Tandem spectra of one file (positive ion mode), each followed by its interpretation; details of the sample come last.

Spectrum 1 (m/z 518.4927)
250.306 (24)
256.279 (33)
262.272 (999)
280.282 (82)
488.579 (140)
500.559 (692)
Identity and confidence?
Ion formula C34H64NO2+; adduct and structure open. This scan alone may not settle the call. Some main peaks are unassigned, so the spectrum may be mixed. RT 3158 s.

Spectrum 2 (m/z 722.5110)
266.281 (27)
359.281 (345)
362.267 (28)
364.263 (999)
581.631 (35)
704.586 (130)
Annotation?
Best ion formula, uncertain: C41H73NO7P+. Estimated probability 0.72. RT 3182 s.

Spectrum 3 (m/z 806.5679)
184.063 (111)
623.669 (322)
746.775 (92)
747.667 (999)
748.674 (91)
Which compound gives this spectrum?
Best ion formula, uncertain: C46H81NO8P+. Some main peaks are unassigned, so the spectrum may be mixed. RT 3280 s.

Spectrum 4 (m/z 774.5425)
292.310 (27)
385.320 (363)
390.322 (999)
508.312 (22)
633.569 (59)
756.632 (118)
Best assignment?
Best ion formula, uncertain: C45H77NO7P+. RT 3291 s.

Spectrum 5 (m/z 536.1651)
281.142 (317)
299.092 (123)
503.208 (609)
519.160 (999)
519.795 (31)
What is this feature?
Likely siloxane background ion. This scan alone may not settle the call. Estimated probability 0.93. RT 3297 s.

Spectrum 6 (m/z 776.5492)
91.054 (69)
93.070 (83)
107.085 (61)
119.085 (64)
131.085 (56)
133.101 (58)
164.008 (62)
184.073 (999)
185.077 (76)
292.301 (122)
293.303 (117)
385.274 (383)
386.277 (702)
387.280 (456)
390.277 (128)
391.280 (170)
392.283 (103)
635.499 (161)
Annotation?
Best ion formula, uncertain: C45H77NO7P+. What was isolated is the M+2 isotope of that ion. Estimated probability 0.55. RT 3297 s.

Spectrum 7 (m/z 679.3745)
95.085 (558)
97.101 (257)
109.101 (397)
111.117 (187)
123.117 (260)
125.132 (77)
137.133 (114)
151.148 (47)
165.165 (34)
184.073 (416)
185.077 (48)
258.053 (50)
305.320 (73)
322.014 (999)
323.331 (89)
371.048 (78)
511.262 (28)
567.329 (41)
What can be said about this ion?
By mass alone: 123.117 C9H15+, 109.101 C8H13+, 95.085 C7H11+. No formula scored well. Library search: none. RT 3298 s.

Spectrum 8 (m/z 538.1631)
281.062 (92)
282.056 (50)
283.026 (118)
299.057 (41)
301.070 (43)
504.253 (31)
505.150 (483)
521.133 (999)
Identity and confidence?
No formula scored well. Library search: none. RT 3303 s.

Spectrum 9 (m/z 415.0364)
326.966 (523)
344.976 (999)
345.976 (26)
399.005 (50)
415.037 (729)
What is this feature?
Likely inorganic or metal-containing ion. Estimated probability 0.80. RT 3303 s.

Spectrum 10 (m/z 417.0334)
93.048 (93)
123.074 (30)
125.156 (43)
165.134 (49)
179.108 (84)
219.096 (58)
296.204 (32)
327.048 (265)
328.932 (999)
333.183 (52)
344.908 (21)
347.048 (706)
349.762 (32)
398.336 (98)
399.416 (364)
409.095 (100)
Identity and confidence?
Likely inorganic or metal-containing ion. This scan alone may not settle the call. Estimated probability 0.78. RT 3309 s.

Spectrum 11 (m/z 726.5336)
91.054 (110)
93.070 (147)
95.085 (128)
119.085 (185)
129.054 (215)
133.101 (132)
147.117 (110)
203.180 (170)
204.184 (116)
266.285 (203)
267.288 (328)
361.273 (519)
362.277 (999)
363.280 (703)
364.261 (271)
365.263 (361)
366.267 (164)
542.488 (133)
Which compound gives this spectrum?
Best ion formula, uncertain: C41H75NO7P+. What was isolated is the M+2 isotope of that ion. Estimated probability 0.82. RT 3314 s.

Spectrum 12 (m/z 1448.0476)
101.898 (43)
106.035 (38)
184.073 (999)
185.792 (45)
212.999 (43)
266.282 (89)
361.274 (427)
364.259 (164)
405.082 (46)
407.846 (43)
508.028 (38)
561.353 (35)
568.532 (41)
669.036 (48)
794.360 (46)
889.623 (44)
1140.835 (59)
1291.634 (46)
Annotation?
Tentatively the lipid PE O-36:5 (C41H74NO7P, [2M+H]+). Another ion of the same compound would help confirm this. Estimated probability 0.51. RT 3321 s.

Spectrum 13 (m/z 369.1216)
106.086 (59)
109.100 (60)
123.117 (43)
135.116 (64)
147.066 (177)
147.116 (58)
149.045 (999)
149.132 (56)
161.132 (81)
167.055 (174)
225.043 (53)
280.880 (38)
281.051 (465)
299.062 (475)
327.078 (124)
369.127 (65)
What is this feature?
By mass alone: 161.132 C12H17+, 135.116 C10H15+, 106.086 C4H12NO2+. No formula scored well. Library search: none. RT 3326 s.

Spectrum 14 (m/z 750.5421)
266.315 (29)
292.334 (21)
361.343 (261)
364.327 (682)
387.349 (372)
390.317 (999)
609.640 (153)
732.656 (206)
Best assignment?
Ion formula C43H77NO7P+; adduct and structure open. This scan alone may not settle the call. RT 3329 s.

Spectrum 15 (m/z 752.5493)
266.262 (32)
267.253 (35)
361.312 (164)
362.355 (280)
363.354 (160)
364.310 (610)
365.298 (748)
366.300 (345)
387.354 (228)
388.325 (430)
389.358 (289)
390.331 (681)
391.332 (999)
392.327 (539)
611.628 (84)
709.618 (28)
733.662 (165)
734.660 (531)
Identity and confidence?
Tentatively the lipid PE 38:4 (C43H78NO8P, [M+H-H2O]+). What was isolated is the M+2 isotope of that ion. Estimated probability 0.55. RT 3334 s.

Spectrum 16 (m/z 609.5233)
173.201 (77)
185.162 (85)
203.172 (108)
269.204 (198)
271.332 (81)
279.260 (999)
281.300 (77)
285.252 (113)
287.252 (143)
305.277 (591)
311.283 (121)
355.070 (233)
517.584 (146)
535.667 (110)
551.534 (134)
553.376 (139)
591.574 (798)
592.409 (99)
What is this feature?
By mass alone: 173.201 C10H25N2+. No formula scored well. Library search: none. RT 3343 s.

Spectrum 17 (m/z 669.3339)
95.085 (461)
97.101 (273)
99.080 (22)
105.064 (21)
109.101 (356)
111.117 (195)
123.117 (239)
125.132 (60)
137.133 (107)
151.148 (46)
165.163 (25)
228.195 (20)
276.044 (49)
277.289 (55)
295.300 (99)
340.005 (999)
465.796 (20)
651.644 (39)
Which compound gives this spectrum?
By mass alone: 109.101 C8H13+, 97.101 C7H13+, 95.085 C7H11+. No formula scored well. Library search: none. RT 3359 s.

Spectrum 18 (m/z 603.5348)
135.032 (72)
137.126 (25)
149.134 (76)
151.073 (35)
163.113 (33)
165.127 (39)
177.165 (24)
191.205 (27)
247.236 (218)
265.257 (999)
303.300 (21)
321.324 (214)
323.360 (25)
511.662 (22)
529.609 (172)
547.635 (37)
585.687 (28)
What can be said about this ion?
Best ion formula, uncertain: C39H71O4+. Some main peaks are unassigned, so the spectrum may be mixed. RT 3388 s.

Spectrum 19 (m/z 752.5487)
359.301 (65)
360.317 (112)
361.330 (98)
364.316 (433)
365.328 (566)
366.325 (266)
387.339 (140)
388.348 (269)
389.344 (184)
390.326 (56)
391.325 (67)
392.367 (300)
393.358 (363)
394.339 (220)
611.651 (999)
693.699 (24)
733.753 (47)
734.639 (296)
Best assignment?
Best ion formula, uncertain: C43H77NO7P+. What was isolated is the M+2 isotope of that ion. RT 3397 s.

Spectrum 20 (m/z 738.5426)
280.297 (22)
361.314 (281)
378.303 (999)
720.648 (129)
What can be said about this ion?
Ion formula C42H77NO7P+; adduct and structure open. Class: Glycerophospholipids. This scan alone may not settle the call. Estimated probability 0.98. RT 3411 s.

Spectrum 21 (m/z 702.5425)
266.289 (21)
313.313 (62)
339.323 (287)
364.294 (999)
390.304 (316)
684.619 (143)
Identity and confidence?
Ion formula C39H77NO7P+; adduct and structure open. This scan alone may not settle the call. RT 3465 s.

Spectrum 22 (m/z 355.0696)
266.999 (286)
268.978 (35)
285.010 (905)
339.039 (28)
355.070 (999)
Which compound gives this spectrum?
Likely siloxane background ion. Estimated probability 0.95. RT 3498 s.

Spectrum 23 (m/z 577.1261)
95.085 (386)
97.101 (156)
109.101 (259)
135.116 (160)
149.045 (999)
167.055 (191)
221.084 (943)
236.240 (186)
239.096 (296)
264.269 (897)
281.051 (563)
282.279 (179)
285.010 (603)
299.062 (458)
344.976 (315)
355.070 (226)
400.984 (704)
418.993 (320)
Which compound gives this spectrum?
By mass alone: 135.116 C10H15+, 109.101 C8H13+, 95.085 C7H11+. No formula scored well. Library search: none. RT 3498 s.

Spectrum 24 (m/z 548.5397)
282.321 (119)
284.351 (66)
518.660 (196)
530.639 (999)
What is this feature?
Ion formula C36H70NO2+; adduct and structure open. This scan alone may not settle the call. Some main peaks are unassigned, so the spectrum may be mixed. RT 3500 s.

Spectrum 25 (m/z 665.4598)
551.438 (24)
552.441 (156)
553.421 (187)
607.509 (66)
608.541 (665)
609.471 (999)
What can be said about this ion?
Best ion formula, uncertain: C42H64O4P+. What was isolated is the M+2 isotope of that ion. RT 3502 s.

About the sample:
Species: Homo sapiens
Instrument: LTQ Orbitrap Velos
This injection: material: primary lung fibroblasts; treatment: mock infection (no virus); time: 24 h; method: lipidomics LC-MS/MS, positive mode, HSS T3, LTQ Orbitrap Velos
Dataset: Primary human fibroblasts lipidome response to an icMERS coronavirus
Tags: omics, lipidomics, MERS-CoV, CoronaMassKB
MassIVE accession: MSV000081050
